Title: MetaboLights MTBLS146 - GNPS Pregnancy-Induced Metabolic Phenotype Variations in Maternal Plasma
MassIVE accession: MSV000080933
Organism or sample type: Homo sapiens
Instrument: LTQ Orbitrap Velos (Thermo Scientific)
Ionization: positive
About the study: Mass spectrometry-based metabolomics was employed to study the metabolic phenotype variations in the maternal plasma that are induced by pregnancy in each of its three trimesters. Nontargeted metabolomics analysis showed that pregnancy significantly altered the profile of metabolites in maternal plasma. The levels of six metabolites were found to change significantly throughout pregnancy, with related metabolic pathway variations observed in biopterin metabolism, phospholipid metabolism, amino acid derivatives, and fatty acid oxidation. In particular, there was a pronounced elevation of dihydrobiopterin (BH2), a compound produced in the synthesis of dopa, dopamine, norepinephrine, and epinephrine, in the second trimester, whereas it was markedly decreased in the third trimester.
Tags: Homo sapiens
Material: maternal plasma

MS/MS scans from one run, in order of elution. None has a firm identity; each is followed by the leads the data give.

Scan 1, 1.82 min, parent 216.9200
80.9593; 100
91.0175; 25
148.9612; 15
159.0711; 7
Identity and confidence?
Reads as inorganic or metal-containing ion. A better scan would help confirm this.

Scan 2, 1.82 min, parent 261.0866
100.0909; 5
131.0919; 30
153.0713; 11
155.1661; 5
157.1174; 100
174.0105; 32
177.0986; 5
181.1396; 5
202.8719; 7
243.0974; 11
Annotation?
The ion is C8H18N2NaO4S+. A better scan would help confirm this.

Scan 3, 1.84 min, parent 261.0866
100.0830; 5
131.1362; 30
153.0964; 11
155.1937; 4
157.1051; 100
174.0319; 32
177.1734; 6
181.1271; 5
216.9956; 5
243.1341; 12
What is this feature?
The ion is C8H18N2NaO4S+. A better scan would help confirm this. Some main peaks are unassigned, so the spectrum may be mixed.
